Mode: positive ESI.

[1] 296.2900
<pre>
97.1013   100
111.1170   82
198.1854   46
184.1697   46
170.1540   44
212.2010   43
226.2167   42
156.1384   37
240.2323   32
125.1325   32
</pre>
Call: Formula: undetermined. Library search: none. RT 1094 s.

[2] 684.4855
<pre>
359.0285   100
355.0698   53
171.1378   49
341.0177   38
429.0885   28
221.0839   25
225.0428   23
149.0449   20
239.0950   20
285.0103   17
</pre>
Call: Reads as siloxane background ion. Confidence 0.95. RT 1157 s.

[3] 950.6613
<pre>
255.2318   100 C16H31O2+
133.0859   12 C6H13O3+
</pre>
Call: Tentatively CCCCCCCCCCCCCC(=O)OCCOCCOCCOCCOCCOCCOCCOCCOCCOCCOCCOCCOCCOCCOCCOCCO or a related isomer (C46H92O18, [M+NH4]+). Class: Fatty Acyls. This scan alone may not settle the call. Confidence 0.70. RT 1132 s.
Candidates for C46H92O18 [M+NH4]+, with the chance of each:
  CCCCCCCCCCCCCC(=O)OCCOCCOCCOCCOCCOCCOCCOCCOCCOCCOCCOCCOCCOCCOCCOCCO, p=70%
  something else, p=30%

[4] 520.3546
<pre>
363.1721   100 C20H28O4P+
419.2347   53 C24H36O4P+
184.0735   13 C5H15NO4P+
307.1093   12 C16H20O4P+
475.2983   10 C28H44O4P+ (loss of C2H7N)
407.3002   8
104.1072   7
365.3020   5
</pre>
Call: Tentatively bis(2,4-ditert-butylphenyl) ethyl phosphate, CCOP(=O)(Oc1ccc(C(C)(C)C)cc1C(C)(C)C)Oc1ccc(C(C)(C)C)cc1C(C)(C)C (C30H47O4P, [M+NH4]+). Confidence 0.63. RT 1149 s.
Candidates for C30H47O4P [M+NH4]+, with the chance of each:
  bis(2,4-ditert-butylphenyl) ethyl phosphate, CCOP(=O)(Oc1ccc(C(C)(C)C)cc1C(C)(C)C)Oc1ccc(C(C)(C)C)cc1C(C)(C)C, p=63%
  something else, p=37%

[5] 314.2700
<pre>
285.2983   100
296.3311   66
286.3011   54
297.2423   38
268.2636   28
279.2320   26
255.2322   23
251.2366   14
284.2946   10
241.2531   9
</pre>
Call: Ion formula probably C18H36NO3+. RT 1134 s.

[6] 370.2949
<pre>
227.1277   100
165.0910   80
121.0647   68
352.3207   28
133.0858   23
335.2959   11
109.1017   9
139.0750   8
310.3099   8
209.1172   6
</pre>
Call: Tentative formulas, best first: C21H40NO4+ 0.85. If C21H40NO4+: peaks explained: 227.1277 C12H19O4+, 165.0910 C10H13O2+, 139.0750 C8H11O2+, 121.0647 C8H9O+, 109.1017 C8H13+. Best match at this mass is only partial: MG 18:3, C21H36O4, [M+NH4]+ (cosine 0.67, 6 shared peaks). RT 1120 s.

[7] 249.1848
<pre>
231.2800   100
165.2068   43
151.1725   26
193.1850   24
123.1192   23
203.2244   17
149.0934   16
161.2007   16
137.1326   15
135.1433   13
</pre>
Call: The ion is C16H25O2+. This scan alone may not settle the call. Some main peaks are unassigned, so the spectrum may be mixed. RT 1152 s.

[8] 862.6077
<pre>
255.2318   100 C16H31O2+
133.0859   12 C6H13O3+
</pre>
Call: [M+NH4]+ of C42H84O16; probably CCCCCCCCCCCCCC(=O)OCCOCCOCCOCCOCCOCCOCCOCCOCCOCCOCCOCCOCCOCCO or a near isomer. Class: Fatty Acyls. Confidence 0.76. RT 1155 s.
Candidates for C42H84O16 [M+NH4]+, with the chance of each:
  CCCCCCCCCCCCCC(=O)OCCOCCOCCOCCOCCOCCOCCOCCOCCOCCOCCOCCOCCOCCO, p=76%
  something else, p=24%

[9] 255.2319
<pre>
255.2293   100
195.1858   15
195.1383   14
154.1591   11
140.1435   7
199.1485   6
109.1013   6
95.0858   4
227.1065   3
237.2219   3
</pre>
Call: Losses from the precursor: H2O to 237.2219. By mass alone: 109.1013 C8H13+, 95.0858 C7H11+. Formula: undetermined. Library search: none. RT 1142 s.

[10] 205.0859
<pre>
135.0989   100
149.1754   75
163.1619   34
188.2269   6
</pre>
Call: The ion is C12H13O3+. This scan alone may not settle the call. Some main peaks are unassigned, so the spectrum may be mixed. RT 1138 s.

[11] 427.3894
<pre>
111.0440   100 C6H7O2+
149.0599   64 C9H9O2+
101.0599   58 C5H9O2+
129.0548   53 C6H9O3+
213.1595   49 C11H21N2O2+
123.1167   39 C9H15+
109.1014   37 C8H13+
140.1439   36 C9H18N+
95.0855   33 C7H11+
135.0804   28 C9H11O+
</pre>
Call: Ion formula probably C25H51N2O3+. This scan alone may not settle the call. Confidence 0.69. RT 1116 s.

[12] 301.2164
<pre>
301.2154   100 C20H29O2+ (precursor)
149.0597   30 C9H9O2+
140.1434   29
217.1222   18 C14H17O2+ (loss of C6H12)
135.0805   17 C9H11O+
282.2793   15
227.1431   10 C16H19O+ (loss of C4H10O)
231.1380   9 C15H19O2+ (loss of C5H10)
270.2793   8
175.1117   8 C12H15O+
</pre>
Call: Likely formula C20H28O2 ([M+H]+, ion C20H29O2+). Confidence 0.85. RT 1134 s.

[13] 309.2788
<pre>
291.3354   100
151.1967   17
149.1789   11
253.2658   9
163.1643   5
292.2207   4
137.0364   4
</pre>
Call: The ion is C20H37O2+. This scan alone may not settle the call. Some main peaks are unassigned, so the spectrum may be mixed. RT 1144 s.

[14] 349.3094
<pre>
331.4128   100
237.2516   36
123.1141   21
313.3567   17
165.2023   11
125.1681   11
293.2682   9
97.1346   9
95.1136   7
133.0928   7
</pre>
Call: The ion is C23H41O2+. This scan alone may not settle the call. Some main peaks are unassigned, so the spectrum may be mixed. RT 1091 s.

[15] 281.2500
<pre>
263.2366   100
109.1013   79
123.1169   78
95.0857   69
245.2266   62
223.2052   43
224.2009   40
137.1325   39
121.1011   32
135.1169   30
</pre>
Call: Formula: undetermined. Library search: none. RT 1116 s.

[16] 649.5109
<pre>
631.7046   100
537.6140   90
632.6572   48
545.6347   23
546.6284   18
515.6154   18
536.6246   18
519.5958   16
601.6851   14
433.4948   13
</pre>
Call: Reads as inorganic or metal-containing ion. Confidence 0.65. RT 1115 s.

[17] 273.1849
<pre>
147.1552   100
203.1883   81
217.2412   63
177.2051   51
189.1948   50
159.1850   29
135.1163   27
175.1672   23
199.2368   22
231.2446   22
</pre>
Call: The ion is C18H25O2+. This scan alone may not settle the call. Some main peaks are unassigned, so the spectrum may be mixed. RT 1138 s.

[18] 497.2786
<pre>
497.2797   100 C28H43NaO4P+ (precursor)
441.2168   53 C24H35NaO4P+ (loss of C4H8)
442.2199   26
385.1539   4 C20H27NaO4P+
</pre>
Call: Likely formula C28H43O4P ([M+Na]+, ion C28H43NaO4P+). Another ion of the same compound would help confirm this. Confidence 0.73. RT 1161 s.

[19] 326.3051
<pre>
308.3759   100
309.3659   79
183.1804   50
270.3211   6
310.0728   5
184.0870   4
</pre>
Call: The ion is C20H40NO2+. Some main peaks are unassigned, so the spectrum may be mixed. RT 1118 s.

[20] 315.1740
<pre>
117.0699   100 C9H9+
91.0543   14 C7H7+
</pre>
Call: Ion formula probably C23H23O+. This scan alone may not settle the call. Confidence 0.76. RT 1090 s.

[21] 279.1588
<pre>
149.0233   100 C8H5O3+
261.2210   7
109.1012   6 C8H13+
95.0855   6 C7H11+
123.1171   4 C9H15+
</pre>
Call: Likely formula C16H22O4 ([M+H]+, ion C16H23O4+). Class: Benzene and substituted derivatives. Confidence 0.96. RT 1158 s.
Candidates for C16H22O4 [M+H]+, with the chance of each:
  Dibutyl phthalate, CCCCOC(=O)c1ccccc1C(=O)OCCCC, p=20%
  Diisobutyl phthalate, CC(C)COC(=O)c1ccccc1C(=O)OCC(C)C, p=11%
  MEHP, CCCCC(CC)COC(=O)c1ccccc1C(=O)O, p=6%
  Octyl hydrogen phthalate, CCCCCCCCOC(=O)c1ccccc1C(=O)O, p=4%
  something else, p=59%

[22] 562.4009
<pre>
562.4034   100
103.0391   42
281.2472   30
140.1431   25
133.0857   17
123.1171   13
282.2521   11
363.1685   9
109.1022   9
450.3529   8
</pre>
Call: By mass alone: 140.1431 C9H18N+, 123.1171 C9H15+, 103.0391 C4H7O3+. Formula: undetermined. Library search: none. RT 1151 s.

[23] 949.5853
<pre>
363.1720   100 C20H28O4P+
419.2345   32
307.1094   20 C16H20O4P+
</pre>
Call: Ion formula probably C56H87O8P2+. Confidence 0.76. RT 1154 s.
Candidates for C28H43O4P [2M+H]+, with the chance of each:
  bis(2,4-ditert-butylphenyl) hydrogen phosphate, CC(C)(C)c1ccc(OP(=O)(O)Oc2ccc(C(C)(C)C)cc2C(C)(C)C)c(C(C)(C)C)c1, p=30%
  bis(2,6-ditert-butylphenyl) hydrogen phosphate, CC(C)(C)c1cccc(C(C)(C)C)c1OP(=O)(O)Oc1c(C(C)(C)C)cccc1C(C)(C)C, p=6%
  bis(2,3-ditert-butylphenyl) hydrogen phosphate, CC(C)(C)c1cccc(OP(=O)(O)Oc2cccc(C(C)(C)C)c2C(C)(C)C)c1C(C)(C)C, p=3%
  something else, p=61%

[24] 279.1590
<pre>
149.0234   100 C8H5O3+
109.1013   9 C8H13+
261.2214   8
123.1168   7 C9H15+
141.1272   6 C9H17O+
95.0856   6 C7H11+
121.1014   4 C9H13+
135.1171   4 C10H15+
</pre>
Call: Likely formula C16H22O4 ([M+H]+, ion C16H23O4+). Class: Benzene and substituted derivatives. Confidence 0.96. RT 1098 s.
Candidates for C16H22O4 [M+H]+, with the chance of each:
  Dibutyl phthalate, CCCCOC(=O)c1ccccc1C(=O)OCCCC, p=20%
  Diisobutyl phthalate, CC(C)COC(=O)c1ccccc1C(=O)OCC(C)C, p=11%
  MEHP, CCCCC(CC)COC(=O)c1ccccc1C(=O)O, p=6%
  Octyl hydrogen phthalate, CCCCCCCCOC(=O)c1ccccc1C(=O)O, p=4%
  something else, p=59%

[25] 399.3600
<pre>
296.2950   100 C19H38NO+
199.0732   18
149.0599   16 C9H9O2+
255.1569   9
381.3157   9
139.0731   7
109.1014   5 C8H13+
286.1921   5
299.1611   5
381.2490   4
</pre>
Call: [M+H]+ of C23H46N2O3; probably pendecamaine, CCCCCCCCCCCCCCCC(=O)NCCC[N+](C)(C)CC(=O)[O-] or a near isomer. Class: Carboxylic acids and derivatives. Confidence 0.79. RT 1152 s.
Candidates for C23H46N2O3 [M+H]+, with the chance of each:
  pendecamaine, CCCCCCCCCCCCCCCC(=O)NCCC[N+](C)(C)CC(=O)[O-], p=79%
  something else, p=21%

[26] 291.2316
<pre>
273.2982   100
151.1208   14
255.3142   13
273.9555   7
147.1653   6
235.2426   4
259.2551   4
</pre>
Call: The ion is C19H31O2+. This scan alone may not settle the call. Some main peaks are unassigned, so the spectrum may be mixed. RT 1151 s.

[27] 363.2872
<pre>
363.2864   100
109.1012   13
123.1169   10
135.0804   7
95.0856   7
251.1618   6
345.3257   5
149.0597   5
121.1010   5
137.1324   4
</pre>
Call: Tentative formulas, best first: C23H39O3+ 0.80. If C23H39O3+: fragments: 149.0597 C9H9O2+, 137.1324 C10H17+, 135.0804 C9H11O+, 123.1169 C9H15+, 121.1010 C9H13+, 109.1012 C8H13+, 95.0856 C7H11+. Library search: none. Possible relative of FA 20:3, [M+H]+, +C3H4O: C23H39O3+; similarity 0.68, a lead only. RT 1127 s.

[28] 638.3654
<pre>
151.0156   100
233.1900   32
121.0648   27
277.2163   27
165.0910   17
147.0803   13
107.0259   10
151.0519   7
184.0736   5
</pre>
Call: Tentative formulas, best first: C30H57NO11P+ 0.66; C35H53NNaO8+ 0.09. If C30H57NO11P+: fragments: 277.2163 C18H29O2+, 233.1900 C16H25O+, 184.0736 C5H15NO4P+, 165.0910 C10H13O2+, 151.0519 C5H12O3P+, 151.0156 C4H8O4P+, 147.0803 C10H11O+, 121.0648 C8H9O+. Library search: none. RT 1086 s.

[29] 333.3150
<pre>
109.1012   100 C8H13+
123.1168   62 C9H15+
149.0596   45
151.1481   42 C11H19+
95.0855   42 C7H11+
137.1323   28 C10H17+
305.1744   23
135.1168   23 C10H15+
191.1071   21
165.1637   20 C12H21+
</pre>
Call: Ion formula probably C23H41O+. Another ion of the same compound would help confirm this. Confidence 0.57. RT 1111 s.

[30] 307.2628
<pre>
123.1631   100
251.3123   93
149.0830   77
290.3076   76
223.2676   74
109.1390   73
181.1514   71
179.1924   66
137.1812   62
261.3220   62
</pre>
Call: The ion is C20H35O2+. This scan alone may not settle the call. Some main peaks are unassigned, so the spectrum may be mixed. RT 1088 s.

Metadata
Source: Homo sapiens
Mass spectrometer: LTQ Orbitrap Velos
Time: 12 h
Method: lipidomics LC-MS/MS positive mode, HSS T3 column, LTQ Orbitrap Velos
Material: primary human airway epithelial cells
Treatment: icMERS-CoV infection
Dataset: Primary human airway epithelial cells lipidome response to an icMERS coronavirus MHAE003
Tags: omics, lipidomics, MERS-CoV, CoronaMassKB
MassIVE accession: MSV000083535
